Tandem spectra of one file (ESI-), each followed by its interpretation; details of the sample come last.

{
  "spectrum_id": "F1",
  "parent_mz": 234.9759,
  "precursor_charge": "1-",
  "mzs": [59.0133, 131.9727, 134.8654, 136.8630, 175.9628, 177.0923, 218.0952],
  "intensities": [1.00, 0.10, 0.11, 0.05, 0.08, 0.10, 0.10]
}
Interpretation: By mass alone: 59.0133 C2H3O2-. Tentative formulas, best first: C6H4ClN2O6- (50% of fragment height). Observed at 2525 s.

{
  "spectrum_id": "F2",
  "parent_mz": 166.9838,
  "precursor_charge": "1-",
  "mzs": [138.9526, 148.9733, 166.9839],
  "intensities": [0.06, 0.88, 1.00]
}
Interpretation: Likely iron adduct ion: FeC3H11O2S-. (p = 0.82). Observed at 2532 s.

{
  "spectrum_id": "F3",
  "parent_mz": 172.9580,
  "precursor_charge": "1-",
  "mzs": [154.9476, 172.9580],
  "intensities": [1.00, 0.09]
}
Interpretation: Reads as inorganic or metal-containing ion. (p = 0.80). Observed at 2540 s.

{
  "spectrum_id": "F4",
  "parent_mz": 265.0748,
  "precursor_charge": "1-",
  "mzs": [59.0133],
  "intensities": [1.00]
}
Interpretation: Tentative composition C10H17O6S-. A better scan would help confirm this. (p = 0.79). Observed at 2542 s.
Peak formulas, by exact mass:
- 59.0133 = C2H3O2-

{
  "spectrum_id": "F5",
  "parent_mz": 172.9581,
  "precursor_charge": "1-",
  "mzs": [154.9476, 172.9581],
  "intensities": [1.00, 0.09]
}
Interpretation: Reads as inorganic or metal-containing ion. (p = 0.80). Observed at 2523 s.

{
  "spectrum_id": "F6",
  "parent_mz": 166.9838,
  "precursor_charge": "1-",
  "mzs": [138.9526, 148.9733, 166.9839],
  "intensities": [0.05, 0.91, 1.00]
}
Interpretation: Likely iron adduct ion: FeC3H11O2S-. (p = 0.82). Observed at 2539 s.

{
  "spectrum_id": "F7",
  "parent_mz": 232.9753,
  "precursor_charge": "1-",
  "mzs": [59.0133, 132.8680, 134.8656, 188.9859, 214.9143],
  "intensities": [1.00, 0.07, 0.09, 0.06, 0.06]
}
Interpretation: By mass alone: 59.0133 C2H3O2-. Tentative formulas, best first: C7H5O7S- (65% of fragment height). Top candidate: [M-H]- of C7H6O7S. Observed at 2537 s.

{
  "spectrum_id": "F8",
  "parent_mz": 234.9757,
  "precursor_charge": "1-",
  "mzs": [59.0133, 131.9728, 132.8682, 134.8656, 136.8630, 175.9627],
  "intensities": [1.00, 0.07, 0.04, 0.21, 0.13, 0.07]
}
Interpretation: By mass alone: 59.0133 C2H3O2-. Tentative formulas, best first: C6H4ClN2O6- (48% of fragment height). Observed at 2535 s.

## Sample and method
Sample origin: Mus musculus
Mass spectrometer: Thermo Exactive Plus Orbitrap
Material: bone marrow-derived macrophages
Method: HILIC, negative mode
Treatment: cystine starvation
Genotype: wild type
Time: 9 h
Sample: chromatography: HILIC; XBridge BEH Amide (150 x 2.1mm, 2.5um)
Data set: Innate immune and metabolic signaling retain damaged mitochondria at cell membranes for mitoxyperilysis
